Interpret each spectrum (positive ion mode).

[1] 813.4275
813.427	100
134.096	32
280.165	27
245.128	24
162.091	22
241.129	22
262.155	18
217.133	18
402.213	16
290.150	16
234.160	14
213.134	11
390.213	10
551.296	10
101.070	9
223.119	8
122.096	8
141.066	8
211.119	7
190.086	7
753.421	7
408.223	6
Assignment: Best ion formula, uncertain: C43H57N8O8+. (p = 0.54). Observed at 5.2 min.
Fragment ions: 101.070 C4H9N2O+; 122.096 C8H12N+; 134.096 C9H12N+; 141.066 C6H9N2O2+; 162.091 C10H12NO+; 190.086 C11H12NO2+; 211.119 C9H15N4O2+; 213.134 C9H17N4O2+; 217.133 C13H17N2O+; 223.119 C10H15N4O2+; 234.160 C13H20N3O+; 241.129 C10H17N4O3+; 245.128 C14H17N2O2+; 262.155 C14H20N3O2+; 280.165 C14H22N3O3+; 290.150 C15H20N3O3+; 402.213 C20H28N5O4+; 408.223 C19H30N5O5+; 753.421 C42H55N7O6+•; 813.427 C43H57N8O8+ (precursor)

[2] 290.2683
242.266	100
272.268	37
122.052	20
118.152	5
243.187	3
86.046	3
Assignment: Best ion formula, uncertain: C16H36NO3+. Some main peaks are unassigned, so the spectrum may be mixed. Observed at 5.2 min.

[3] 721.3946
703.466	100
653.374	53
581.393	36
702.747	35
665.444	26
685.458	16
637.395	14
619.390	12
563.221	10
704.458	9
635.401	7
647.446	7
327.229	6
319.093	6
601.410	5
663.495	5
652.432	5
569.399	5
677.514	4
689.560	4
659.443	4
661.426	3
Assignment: Best ion formula, uncertain: C43H53N4O6+. This scan alone may not settle the call. Some main peaks are unassigned, so the spectrum may be mixed. Observed at 4.9 min.

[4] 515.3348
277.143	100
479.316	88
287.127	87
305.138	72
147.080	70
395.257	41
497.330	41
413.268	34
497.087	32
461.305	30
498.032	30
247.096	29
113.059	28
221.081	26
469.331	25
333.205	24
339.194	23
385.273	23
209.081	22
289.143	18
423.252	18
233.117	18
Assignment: Likely formula C31H46O6 ([M+H]+, ion C31H47O6+). (p = 0.85). Observed at 5.1 min.
Fragment ions: 113.059 C6H9O2+; 147.080 C10H11O+; 209.081 C11H13O4+; 221.081 C12H13O4+; 233.117 C14H17O3+; 247.096 C14H15O4+; 277.143 C16H21O4+; 287.127 C17H19O4+; 289.143 C17H21O4+; 305.138 C17H21O5+; 333.205 C20H29O4+; 339.194 C22H27O3+; 385.273 C25H37O3+; 395.257 C26H35O3+; 413.268 C26H37O4+; 461.305 C31H41O3+; 469.331 C30H45O4+; 479.316 C31H43O4+

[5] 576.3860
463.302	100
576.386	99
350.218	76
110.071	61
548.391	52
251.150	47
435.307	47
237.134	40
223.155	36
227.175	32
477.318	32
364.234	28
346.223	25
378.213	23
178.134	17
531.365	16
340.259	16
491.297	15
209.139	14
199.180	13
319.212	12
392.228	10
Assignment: Likely formula C29H49N7O5 ([M+H]+, ion C29H50N7O5+). Likely class: Carboxylic acids and derivatives. (p = 0.88). Observed at 4.4 min.
Fragment ions: 110.071 C5H8N3+; 178.134 C10H16N3+; 199.180 C11H23N2O+; 209.139 C10H17N4O+; 223.155 C11H19N4O+; 227.175 C12H23N2O2+; 237.134 C11H17N4O2+; 251.150 C12H19N4O2+; 319.212 C17H27N4O2+; 340.259 C18H34N3O3+; 346.223 C18H28N5O2+; 350.218 C17H28N5O3+; 364.234 C18H30N5O3+; 378.213 C18H28N5O4+; 392.228 C19H30N5O4+; 435.307 C22H39N6O3+; 463.302 C23H39N6O4+; 477.318 C24H41N6O4+; 491.297 C24H39N6O5+; 531.365 C28H47N6O4+; 548.391 C28H50N7O4+; 576.386 C29H50N7O5+ (precursor)

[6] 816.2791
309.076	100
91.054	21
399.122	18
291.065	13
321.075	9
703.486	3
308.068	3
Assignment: Best ion formula, uncertain: C50H42NO10+. (p = 0.67). Observed at 5.1 min.
Ranked candidates for C50H38O10 [M+NH4]+: 45% O=C(Cc1ccccc1)Oc1c(OC(=O)Cc2ccccc2)c(-c2ccc(O)cc2)c(OC(=O)Cc2ccccc2)c(OC(=O)Cc2ccccc2)c1-c1ccc(O)cc1; 55% none of these
Fragment ions: 91.054 C7H7+; 291.065 C18H11O4+; 309.076 C18H13O5+; 321.075 C19H13O5+; 399.122 C25H19O5+

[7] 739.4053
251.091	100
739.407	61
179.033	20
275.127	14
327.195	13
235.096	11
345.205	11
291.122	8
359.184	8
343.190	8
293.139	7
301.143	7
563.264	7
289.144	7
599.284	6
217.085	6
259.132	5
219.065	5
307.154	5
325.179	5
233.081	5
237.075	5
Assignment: Best ion formula, uncertain: C43H55N4O7+. This ion alone may not settle the call. (p = 0.60). Observed at 4.9 min.
Fragment ions: 179.033 C9H7O4+; 217.085 C13H13O3+; 235.096 C13H15O4+; 237.075 C12H13O5+; 259.132 C16H19O3+; 325.179 C21H25O3+; 327.195 C21H27O3+; 359.184 C21H27O5+; 563.264 C34H35N4O4+; 599.284 C34H39N4O6+; 739.407 C43H55N4O7+ (precursor)

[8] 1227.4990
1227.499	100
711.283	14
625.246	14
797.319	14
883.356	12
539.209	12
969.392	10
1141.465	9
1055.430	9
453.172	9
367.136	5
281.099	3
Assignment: Best ion formula, uncertain: C56H84NaO28+. This ion alone may not settle the call. (p = 0.69). Observed at 4.8 min.
Fragment ions: 281.099 C12H18NaO6+; 367.136 C16H24NaO8+; 1227.499 C56H84NaO28+ (precursor)

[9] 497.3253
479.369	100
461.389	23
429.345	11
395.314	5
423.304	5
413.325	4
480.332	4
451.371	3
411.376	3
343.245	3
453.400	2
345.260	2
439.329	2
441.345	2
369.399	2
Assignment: The ion is C31H45O5+. This scan alone may not settle the call. Some main peaks are unassigned, so the spectrum may be mixed. Observed at 4.4 min.

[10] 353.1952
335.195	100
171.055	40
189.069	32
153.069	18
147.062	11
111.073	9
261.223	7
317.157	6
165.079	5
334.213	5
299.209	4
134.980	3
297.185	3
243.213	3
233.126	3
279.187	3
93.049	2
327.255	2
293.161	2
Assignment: The ion is C19H29O6+. This scan alone may not settle the call. Some main peaks are unassigned, so the spectrum may be mixed. Observed at 4.8 min.

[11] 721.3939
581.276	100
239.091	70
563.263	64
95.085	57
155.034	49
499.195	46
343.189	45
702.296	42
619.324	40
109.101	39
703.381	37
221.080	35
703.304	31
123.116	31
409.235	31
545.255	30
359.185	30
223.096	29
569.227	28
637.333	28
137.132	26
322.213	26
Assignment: Precursor loses H2O to 703.381. By mass alone: 155.034 C7H7O4+, 137.132 C10H17+, 123.116 C9H15+, 109.101 C8H13+, 95.085 C7H11+. Observed at 5.2 min.

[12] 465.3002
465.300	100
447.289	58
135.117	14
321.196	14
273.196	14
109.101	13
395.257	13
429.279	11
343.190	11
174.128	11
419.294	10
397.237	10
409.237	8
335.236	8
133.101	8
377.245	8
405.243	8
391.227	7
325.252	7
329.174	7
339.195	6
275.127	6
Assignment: Best ion formula, uncertain: C30H41O4+. This scan alone may not settle the call. (p = 0.63). Observed at 5.1 min.
Fragment ions: 109.101 C8H13+; 133.101 C10H13+; 135.117 C10H15+; 275.127 C16H19O4+; 325.252 C23H33O+; 329.174 C20H25O4+; 335.236 C24H31O+; 339.195 C22H27O3+; 343.190 C21H27O4+; 377.245 C26H33O2+; 391.227 C26H31O3+; 395.257 C26H35O3+; 397.237 C25H33O4+; 405.243 C27H33O3+; 409.237 C26H33O4+; 419.294 C29H39O2+; 429.279 C30H37O2+; 447.289 C30H39O3+; 465.300 C30H41O4+ (precursor)

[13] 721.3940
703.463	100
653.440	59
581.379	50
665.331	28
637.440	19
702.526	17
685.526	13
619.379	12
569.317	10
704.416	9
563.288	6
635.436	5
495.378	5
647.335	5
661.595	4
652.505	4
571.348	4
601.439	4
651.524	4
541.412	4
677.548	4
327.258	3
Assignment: Best ion formula, uncertain: C43H53N4O6+. Some main peaks are unassigned, so the spectrum may be mixed. Observed at 4.7 min.

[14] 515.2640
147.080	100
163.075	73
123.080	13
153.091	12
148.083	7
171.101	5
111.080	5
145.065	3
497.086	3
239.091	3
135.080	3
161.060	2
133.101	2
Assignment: By mass alone: 123.080 C8H11O+. Ranked ion formulas (unconfirmed): C29H39O8+ (score 0.22, explains 86%). Observed at 4.6 min.

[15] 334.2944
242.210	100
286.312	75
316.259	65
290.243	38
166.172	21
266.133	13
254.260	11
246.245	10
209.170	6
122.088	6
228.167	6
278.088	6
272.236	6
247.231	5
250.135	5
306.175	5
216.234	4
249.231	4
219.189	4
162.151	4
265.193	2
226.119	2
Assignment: Best ion formula, uncertain: C18H40NO4+. This scan alone may not settle the call. Observed at 5.1 min.

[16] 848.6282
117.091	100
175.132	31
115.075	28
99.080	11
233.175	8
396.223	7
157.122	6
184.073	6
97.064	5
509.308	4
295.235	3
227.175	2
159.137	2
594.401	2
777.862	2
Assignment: Likely CC(O)COC(C)COC(C)COC(C)COC(C)COC(C)COC(C)COC(C)COC(C)COC(C)COC(C)COC(C)COC(C)COC(C)CO (C42H86O15, [M+NH4]+). (p = 0.76). Observed at 5.2 min.
Ranked candidates for C42H86O15 [M+NH4]+: 76% CC(O)COC(C)COC(C)COC(C)COC(C)COC(C)COC(C)COC(C)COC(C)COC(C)COC(C)COC(C)COC(C)COC(C)CO; 24% none of these
Fragment ions: 97.064 C6H9O+; 99.080 C6H11O+; 115.075 C6H11O2+; 117.091 C6H13O2+; 157.122 C9H17O2+; 175.132 C9H19O3+; 233.175 C12H25O4+; 396.223 C17H34NO9+

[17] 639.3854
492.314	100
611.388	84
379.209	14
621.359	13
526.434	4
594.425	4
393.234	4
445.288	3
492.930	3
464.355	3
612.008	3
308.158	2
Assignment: Best ion formula, uncertain: C34H51N6O6+. This scan alone may not settle the call. Observed at 4.4 min.

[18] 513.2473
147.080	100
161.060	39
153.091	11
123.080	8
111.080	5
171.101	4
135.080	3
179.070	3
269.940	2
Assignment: Ranked ion formulas (unconfirmed): C29H37O8+ (score 0.89, explains 90%). Assuming C29H37O8+: fragments: 161.060 C10H9O2+, 153.091 C9H13O2+, 147.080 C10H11O+, 123.080 C8H11O+, 111.080 C7H11O+. Observed at 5.0 min.

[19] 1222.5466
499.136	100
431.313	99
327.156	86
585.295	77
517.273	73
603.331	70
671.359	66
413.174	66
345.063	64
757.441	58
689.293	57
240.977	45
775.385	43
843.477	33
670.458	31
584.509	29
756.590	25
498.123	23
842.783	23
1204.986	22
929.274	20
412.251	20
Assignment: Best ion formula, uncertain: C56H88NO28+. This ion alone may not settle the call. (p = 0.63). Observed at 4.8 min.
Fragment ions: 345.063 C20H11NO5+•; 413.174 C27H25O4+; 431.313 C27H43O4+; 498.123 C21H24NO13+; 499.136 C29H23O8+; 517.273 C36H37O3+; 775.385 C41H59O14+; 843.477 C36H75O21+; 929.274 C37H53O27+

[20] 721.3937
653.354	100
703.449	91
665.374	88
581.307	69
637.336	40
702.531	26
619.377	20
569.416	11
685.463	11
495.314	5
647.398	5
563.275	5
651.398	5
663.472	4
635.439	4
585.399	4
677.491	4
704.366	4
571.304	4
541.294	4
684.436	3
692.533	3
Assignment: Best ion formula, uncertain: C43H53N4O6+. This scan alone may not settle the call. Observed at 5.0 min.

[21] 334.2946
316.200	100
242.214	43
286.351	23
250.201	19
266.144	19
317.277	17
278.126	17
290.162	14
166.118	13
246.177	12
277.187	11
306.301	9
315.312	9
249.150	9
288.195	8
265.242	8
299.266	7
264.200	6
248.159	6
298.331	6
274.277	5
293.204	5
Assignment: Best ion formula, uncertain: C18H40NO4+. This scan alone may not settle the call. Some main peaks are unassigned, so the spectrum may be mixed. Observed at 5.0 min.

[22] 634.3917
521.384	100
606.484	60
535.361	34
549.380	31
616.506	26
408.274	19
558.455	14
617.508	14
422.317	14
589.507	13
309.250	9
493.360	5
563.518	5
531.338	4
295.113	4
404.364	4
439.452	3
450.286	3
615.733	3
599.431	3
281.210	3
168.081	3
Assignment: Best ion formula, uncertain: C31H52N7O7+. This scan alone may not settle the call. (p = 0.69). Observed at 4.6 min.
Fragment ions: 521.384 C30H47N7O+•

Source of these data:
Source given for the study: soil microbial community
Acquired on: LTQ Orbitrap Velos Pro
Study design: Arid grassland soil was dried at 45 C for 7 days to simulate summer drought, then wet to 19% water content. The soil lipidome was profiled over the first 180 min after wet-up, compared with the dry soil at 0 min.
Sample metadata: method: LC-MS/MS positive mode, reversed-phase lipidomics; material: arid grassland soil; time: 20 min after wet-up; treatment: rewetting with water to 19% gravimetric water
Study: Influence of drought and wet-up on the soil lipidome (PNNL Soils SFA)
Tags: soil lipidomics, drought, wet-up
MassIVE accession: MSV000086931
